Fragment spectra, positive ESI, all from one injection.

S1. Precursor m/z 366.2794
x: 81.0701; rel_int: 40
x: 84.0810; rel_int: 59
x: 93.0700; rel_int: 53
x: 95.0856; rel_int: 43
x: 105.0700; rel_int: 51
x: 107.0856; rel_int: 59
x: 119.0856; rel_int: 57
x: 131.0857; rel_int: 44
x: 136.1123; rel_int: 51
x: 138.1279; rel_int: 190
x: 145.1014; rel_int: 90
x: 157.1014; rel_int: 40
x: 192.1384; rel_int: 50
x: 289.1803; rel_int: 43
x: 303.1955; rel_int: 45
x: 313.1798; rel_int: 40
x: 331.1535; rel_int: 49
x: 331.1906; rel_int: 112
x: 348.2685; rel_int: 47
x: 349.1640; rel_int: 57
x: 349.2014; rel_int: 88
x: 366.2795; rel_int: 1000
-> C25H36NO+; most likely C25H35NO as [M+H]+. No structure assigned. This scan alone may not settle the call. Estimated probability 0.81. Eluted at 515 s.
Fragment ions: 81.0701 C6H9+; 84.0810 C5H10N+; 93.0700 C7H9+; 95.0856 C7H11+; 105.0700 C8H9+; 107.0856 C8H11+; 119.0856 C9H11+; 131.0857 C10H11+; 136.1123 C9H14N+; 138.1279 C9H16N+; 145.1014 C11H13+; 157.1014 C12H13+; 192.1384 C12H18NO+ (C13H18 lost); 348.2685 C25H34N+ (H2O lost); 366.2795 precursor

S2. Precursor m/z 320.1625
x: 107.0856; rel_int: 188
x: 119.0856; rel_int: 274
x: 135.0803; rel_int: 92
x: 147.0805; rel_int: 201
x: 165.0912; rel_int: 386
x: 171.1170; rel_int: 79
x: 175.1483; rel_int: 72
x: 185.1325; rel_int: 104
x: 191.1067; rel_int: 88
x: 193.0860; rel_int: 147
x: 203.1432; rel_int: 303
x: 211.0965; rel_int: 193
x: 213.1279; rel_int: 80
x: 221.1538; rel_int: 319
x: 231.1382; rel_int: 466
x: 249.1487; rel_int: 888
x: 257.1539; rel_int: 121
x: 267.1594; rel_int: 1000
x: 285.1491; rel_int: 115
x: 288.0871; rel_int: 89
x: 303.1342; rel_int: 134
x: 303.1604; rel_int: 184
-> Ion formula probably C15H27ClNO4+. Estimated probability 0.75. Eluted at 514 s.
Fragment ions: 107.0856 C8H11+; 119.0856 C9H11+; 135.0803 C9H11O+ (C6H16ClNO3 lost); 147.0805 C10H11O+ (C5H16ClNO3 lost); 165.0912 C10H13O2+ (C5H14ClNO2 lost); 171.1170 C13H15+ (C2H12ClNO4 lost); 175.1483 C13H19+ (C2H8ClNO4 lost); 185.1325 C14H17+ (CH10ClNO4 lost); 191.1067 C12H15O2+ (C3H12ClNO2 lost); 203.1432 C14H19O+ (CH8ClNO3 lost); 221.1538 C14H21O2+ (CH6ClNO2 lost); 285.1491 C15H24ClNO2+•

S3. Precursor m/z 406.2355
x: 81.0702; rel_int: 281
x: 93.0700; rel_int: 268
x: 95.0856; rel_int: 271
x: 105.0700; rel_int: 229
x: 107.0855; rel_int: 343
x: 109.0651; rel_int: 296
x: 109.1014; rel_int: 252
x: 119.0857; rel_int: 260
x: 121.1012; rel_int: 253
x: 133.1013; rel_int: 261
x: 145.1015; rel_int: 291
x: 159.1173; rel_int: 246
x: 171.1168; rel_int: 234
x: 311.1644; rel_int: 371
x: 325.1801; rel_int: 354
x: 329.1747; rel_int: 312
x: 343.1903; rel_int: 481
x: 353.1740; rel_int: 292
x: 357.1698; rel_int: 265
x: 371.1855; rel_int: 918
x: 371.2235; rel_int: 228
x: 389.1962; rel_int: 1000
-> Low-mass fragments fit 171.1168 C13H15+, 159.1173 C12H15+, 145.1015 C11H13+, 119.0857 C9H11+, 109.1014 C8H13+, 109.0651 C7H9O+, 107.0855 C8H11+, 105.0700 C8H9+, 95.0856 C7H11+, 93.0700 C7H9+, 81.0702 C6H9+. Ranked ion formulas (unconfirmed): C19H37NO6P+ (score 0.16, explains 95%). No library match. Eluted at 501 s.

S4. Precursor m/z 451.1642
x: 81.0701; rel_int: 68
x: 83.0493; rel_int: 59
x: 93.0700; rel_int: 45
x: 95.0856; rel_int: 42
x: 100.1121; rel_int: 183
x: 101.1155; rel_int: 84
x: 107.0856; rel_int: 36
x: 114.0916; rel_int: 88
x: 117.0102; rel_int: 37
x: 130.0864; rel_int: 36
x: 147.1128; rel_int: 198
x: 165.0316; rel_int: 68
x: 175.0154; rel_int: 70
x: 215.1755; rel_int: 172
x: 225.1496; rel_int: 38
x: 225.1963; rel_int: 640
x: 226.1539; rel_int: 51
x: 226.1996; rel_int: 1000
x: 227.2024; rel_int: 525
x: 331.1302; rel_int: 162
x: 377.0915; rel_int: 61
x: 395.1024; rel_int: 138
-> Precursor loses C4H8 to 395.1024. Low-mass fragments fit 147.1128 C6H15N2O2+, 114.0916 C6H12NO+, 100.1121 C6H14N+, 83.0493 C5H7O+, 81.0701 C6H9+. No confident formula. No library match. Eluted at 505 s.

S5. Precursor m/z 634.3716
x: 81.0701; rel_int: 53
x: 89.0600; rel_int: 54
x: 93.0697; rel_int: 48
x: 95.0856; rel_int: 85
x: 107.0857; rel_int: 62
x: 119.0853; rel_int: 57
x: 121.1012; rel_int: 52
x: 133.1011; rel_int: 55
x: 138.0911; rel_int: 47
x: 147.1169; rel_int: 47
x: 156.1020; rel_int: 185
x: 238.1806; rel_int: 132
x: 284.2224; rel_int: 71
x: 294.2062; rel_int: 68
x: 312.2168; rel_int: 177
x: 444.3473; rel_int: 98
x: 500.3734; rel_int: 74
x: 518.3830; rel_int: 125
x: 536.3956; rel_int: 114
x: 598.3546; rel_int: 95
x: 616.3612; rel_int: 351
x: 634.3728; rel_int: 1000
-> Precursor loses H2O to 616.3612, H3PO4 to 536.3956. Ranked ion formulas (unconfirmed): C31H57NO10P+ (score 0.66, explains 90%). The first would be C31H56NO10P as [M+H]+. If C31H57NO10P+: fragments: 616.3612 C31H55NO9P+, 536.3956 C31H54NO6+, 444.3473 C28H46NO3+, 312.2168 C17H30NO4+, 294.2062 C17H28NO3+, 284.2224 C16H30NO3+, 238.1806 C14H24NO2+, 156.1020 C8H14NO2+, 147.1169 C11H15+, 138.0911 C8H12NO+, 119.0853 C9H11+, 107.0857 C8H11+, 95.0856 C7H11+, 93.0697 C7H9+, 89.0600 C4H9O2+, 81.0701 C6H9+. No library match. Eluted at 499 s.

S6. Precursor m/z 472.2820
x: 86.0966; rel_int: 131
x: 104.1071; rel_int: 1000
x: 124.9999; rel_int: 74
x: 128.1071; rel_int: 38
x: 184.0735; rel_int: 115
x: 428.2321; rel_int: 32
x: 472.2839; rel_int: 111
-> Low-mass fragments fit 104.1071 C5H14NO+, 86.0966 C5H12N+. Ranked ion formulas (unconfirmed): C24H43NO6P+ (score 0.34, explains 93%). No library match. Eluted at 504 s.

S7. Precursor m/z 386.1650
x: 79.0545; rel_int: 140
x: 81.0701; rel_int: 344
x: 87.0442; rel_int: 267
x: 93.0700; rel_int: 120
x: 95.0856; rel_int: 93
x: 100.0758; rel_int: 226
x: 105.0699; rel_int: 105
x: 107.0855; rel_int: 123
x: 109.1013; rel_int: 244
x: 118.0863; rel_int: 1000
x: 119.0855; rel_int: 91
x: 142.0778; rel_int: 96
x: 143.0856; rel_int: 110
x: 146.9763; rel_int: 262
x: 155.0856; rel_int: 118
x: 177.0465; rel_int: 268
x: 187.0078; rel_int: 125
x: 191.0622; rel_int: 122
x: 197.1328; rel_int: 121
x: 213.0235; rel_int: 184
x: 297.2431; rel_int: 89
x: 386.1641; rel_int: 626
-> Low-mass fragments fit 155.0856 C12H11+, 143.0856 C11H11+, 119.0855 C9H11+, 118.0863 C5H12NO2+, 109.1013 C8H13+, 107.0855 C8H11+, 105.0699 C8H9+, 100.0758 C5H10NO+, 95.0856 C7H11+, 93.0700 C7H9+, 87.0442 C4H7O2+, 81.0701 C6H9+, 79.0545 C6H7+. Ranked ion formulas (unconfirmed): C20H30Cl2NO2+ (score 0.29, explains 100%). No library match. Eluted at 510 s.

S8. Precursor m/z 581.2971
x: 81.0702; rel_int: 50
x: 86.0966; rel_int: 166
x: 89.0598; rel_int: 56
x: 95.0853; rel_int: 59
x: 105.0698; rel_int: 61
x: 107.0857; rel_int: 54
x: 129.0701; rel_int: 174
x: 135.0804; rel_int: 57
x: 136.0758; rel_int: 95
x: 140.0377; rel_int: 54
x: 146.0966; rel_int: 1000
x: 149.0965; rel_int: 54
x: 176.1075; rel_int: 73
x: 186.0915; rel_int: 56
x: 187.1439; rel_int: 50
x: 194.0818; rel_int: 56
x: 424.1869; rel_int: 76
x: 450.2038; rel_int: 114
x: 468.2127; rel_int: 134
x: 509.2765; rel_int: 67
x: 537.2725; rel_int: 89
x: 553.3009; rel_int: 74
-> C31H41N4O7+; most likely C31H40N4O7 as [M+H]+. No structure assigned. Estimated probability 0.87. Eluted at 502 s.
Fragment ions: 81.0702 C6H9+; 86.0966 C5H12N+; 95.0853 C7H11+; 105.0698 C8H9+; 107.0857 C8H11+; 129.0701 C10H9+; 135.0804 C9H11O+; 136.0758 C8H10NO+; 146.0966 C10H12N+; 149.0965 C10H13O+; 176.1075 C11H14NO+; 186.0915 C12H12NO+; 187.1439 C9H19N2O2+; 194.0818 C10H12NO3+; 424.1869 C23H26N3O5+ (C8H15NO2 lost); 468.2127 C25H30N3O6+ (C6H11NO lost); 509.2765 C28H37N4O5+ (C3H4O2 lost); 553.3009 C30H41N4O6+ (CO lost)

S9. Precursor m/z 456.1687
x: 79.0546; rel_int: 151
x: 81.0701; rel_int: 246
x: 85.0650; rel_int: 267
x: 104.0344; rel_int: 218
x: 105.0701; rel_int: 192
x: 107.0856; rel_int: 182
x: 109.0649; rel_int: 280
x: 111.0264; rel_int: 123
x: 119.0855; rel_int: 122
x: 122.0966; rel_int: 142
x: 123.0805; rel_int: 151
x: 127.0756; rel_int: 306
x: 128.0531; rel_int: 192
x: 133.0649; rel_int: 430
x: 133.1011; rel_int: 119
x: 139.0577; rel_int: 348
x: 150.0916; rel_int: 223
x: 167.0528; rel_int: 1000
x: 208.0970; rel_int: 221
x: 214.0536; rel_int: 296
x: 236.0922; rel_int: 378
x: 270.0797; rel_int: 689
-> Ranked ion formulas (unconfirmed): C21H30NO8S+ (score 0.82, explains 100%). If C21H30NO8S+: main product ions: 270.0797 C12H16NO4S+, 236.0922 C12H14NO4+, 214.0536 C9H12NO3S+, 208.0970 C11H14NO3+, 167.0528 C9H11OS+, 150.0916 C9H12NO+, 139.0577 C8H11S+, 133.0649 C9H9O+, 127.0756 C7H11O2+, 123.0805 C8H11O+, 119.0855 C9H11+, 111.0264 C6H7S+, 109.0649 C7H9O+, 107.0856 C8H11+, 105.0701 C8H9+, 85.0650 C5H9O+, 81.0701 C6H9+, 79.0546 C6H7+. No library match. Eluted at 513 s.

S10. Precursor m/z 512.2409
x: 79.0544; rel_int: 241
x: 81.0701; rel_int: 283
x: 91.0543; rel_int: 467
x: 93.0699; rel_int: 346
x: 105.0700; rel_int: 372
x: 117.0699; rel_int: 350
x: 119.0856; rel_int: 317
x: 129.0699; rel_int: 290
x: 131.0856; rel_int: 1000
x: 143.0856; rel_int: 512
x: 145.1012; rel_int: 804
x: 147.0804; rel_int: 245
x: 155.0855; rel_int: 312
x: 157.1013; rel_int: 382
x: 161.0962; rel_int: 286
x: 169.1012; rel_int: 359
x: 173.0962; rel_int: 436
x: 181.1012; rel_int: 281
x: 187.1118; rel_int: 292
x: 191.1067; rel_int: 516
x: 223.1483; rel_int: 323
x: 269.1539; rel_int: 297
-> Ranked ion formulas (unconfirmed): C25H39NO8P+ (score 0.71, explains 100%). The first would be C25H38NO8P as [M+H]+. If C25H39NO8P+: peaks explained: 269.1539 C18H21O2+, 223.1483 C17H19+, 191.1067 C12H15O2+, 187.1118 C13H15O+, 181.1012 C14H13+, 173.0962 C12H13O+, 169.1012 C13H13+, 161.0962 C11H13O+, 157.1013 C12H13+, 155.0855 C12H11+, 147.0804 C10H11O+, 145.1012 C11H13+, 143.0856 C11H11+, 131.0856 C10H11+, 129.0699 C10H9+, 119.0856 C9H11+, 117.0699 C9H9+, 105.0700 C8H9+, 93.0699 C7H9+, 91.0543 C7H7+, 81.0701 C6H9+, 79.0544 C6H7+. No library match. Eluted at 507 s.

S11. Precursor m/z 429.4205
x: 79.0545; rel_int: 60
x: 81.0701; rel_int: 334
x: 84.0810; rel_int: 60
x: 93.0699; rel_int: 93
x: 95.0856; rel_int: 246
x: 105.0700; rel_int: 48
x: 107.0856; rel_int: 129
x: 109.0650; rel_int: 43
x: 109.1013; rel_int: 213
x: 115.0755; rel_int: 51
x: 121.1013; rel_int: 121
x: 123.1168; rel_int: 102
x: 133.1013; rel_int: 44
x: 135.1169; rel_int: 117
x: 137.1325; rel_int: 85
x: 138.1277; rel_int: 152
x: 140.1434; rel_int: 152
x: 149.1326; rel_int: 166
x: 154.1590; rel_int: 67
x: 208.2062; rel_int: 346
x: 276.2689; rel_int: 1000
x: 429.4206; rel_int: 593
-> [M+H]+ of C29H52N2; a weak lead is CC(C)=CCNCCCCN(CC=C(C)C)CC1C(C)=CCC2C(C)(C)CCCC12C or something close to it. Estimated probability 0.51. Eluted at 501 s.
Chance of each structure for C29H52N2 [M+H]+: 19% CC(C)=CCNCCCCN(CC=C(C)C)CC1C(C)=CCC2C(C)(C)CCCC12C; 10% CC(C)=CCCC(C)=CCCC(C)=CCNCCCCNCC=C(C)CCC=C(C)C (in silico); 71% not listed
Fragment ions: 79.0545 C6H7+; 81.0701 C6H9+; 84.0810 C5H10N+; 93.0699 C7H9+; 95.0856 C7H11+; 105.0700 C8H9+; 107.0856 C8H11+; 109.1013 C8H13+; 123.1168 C9H15+; 135.1169 C10H15+; 137.1325 C10H17+; 138.1277 C9H16N+; 140.1434 C9H18N+; 149.1326 C11H17+; 154.1590 C10H20N+; 208.2062 C14H26N+; 276.2689 C19H34N+ (C10H19N lost); 429.4206 precursor

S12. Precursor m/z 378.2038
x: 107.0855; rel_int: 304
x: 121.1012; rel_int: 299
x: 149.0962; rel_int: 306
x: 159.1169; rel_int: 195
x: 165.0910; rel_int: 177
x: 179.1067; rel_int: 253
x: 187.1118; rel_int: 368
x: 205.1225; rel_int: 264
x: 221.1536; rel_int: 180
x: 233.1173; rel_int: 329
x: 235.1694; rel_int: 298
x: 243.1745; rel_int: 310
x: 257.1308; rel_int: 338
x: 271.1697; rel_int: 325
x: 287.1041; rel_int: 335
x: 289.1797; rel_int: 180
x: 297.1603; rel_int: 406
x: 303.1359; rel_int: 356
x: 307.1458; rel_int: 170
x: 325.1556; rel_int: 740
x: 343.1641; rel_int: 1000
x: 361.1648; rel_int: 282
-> Ion formula probably C18H33ClNO5+. Estimated probability 0.76. Eluted at 506 s.
Fragment ions: 107.0855 C8H11+; 149.0962 C10H13O+; 159.1169 C12H15+; 165.0910 C10H13O2+; 179.1067 C11H15O2+ (C7H18ClNO3 lost); 187.1118 C13H15O+ (C5H18ClNO4 lost); 205.1225 C13H17O2+ (C5H16ClNO3 lost); 235.1694 C15H23O2+ (C3H10ClNO3 lost); 243.1745 C17H23O+ (CH10ClNO4 lost); 257.1308 C14H22ClO2+ (C4H11NO3 lost); 303.1359 C15H24ClO4+ (C3H9NO lost); 307.1458 C18H24ClO2+ (H9NO3 lost)

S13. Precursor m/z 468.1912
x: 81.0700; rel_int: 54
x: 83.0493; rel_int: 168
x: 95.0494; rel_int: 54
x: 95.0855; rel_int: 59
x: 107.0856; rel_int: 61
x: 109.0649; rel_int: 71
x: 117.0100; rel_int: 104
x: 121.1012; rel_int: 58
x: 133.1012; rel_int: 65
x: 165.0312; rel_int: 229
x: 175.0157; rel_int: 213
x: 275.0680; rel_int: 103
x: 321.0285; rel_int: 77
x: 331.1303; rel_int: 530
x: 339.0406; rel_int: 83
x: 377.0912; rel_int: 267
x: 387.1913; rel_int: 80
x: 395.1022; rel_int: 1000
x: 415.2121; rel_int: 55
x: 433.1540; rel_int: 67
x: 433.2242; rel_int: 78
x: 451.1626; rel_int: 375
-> Low-mass fragments fit 109.0649 C7H9O+, 107.0856 C8H11+, 95.0855 C7H11+, 95.0494 C6H7O+, 83.0493 C5H7O+, 81.0700 C6H9+. No confident formula. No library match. Eluted at 504 s.

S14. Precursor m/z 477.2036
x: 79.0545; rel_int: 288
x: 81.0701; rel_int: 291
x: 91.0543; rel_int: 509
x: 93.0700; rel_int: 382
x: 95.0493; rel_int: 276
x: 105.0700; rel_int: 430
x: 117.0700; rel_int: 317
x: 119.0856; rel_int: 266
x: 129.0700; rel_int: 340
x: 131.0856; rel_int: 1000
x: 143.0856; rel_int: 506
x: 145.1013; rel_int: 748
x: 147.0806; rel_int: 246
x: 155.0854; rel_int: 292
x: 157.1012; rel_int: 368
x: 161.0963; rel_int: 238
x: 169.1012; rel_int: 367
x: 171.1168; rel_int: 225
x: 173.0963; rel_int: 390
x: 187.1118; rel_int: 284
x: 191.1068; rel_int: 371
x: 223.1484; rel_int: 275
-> Low-mass fragments fit 171.1168 C13H15+, 169.1012 C13H13+, 157.1012 C12H13+, 155.0854 C12H11+, 145.1013 C11H13+, 143.0856 C11H11+, 131.0856 C10H11+, 129.0700 C10H9+, 119.0856 C9H11+, 117.0700 C9H9+, 105.0700 C8H9+, 95.0493 C6H7O+, 93.0700 C7H9+, 91.0543 C7H7+, 81.0701 C6H9+, 79.0545 C6H7+. Ranked ion formulas (unconfirmed): C25H34O7P+ (score 0.37, explains 100%). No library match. Eluted at 506 s.

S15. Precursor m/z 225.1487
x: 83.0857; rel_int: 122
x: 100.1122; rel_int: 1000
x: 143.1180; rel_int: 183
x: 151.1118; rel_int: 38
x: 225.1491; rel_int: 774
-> The ion is C13H21O3+. This scan alone may not settle the call. Eluted at 508 s.

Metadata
Source given for the study: Ocean Environmental Samples
MS platform: Q Exactive
Method: Q Exactive
Title: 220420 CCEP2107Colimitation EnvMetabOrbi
Keywords: Ocean
Accession: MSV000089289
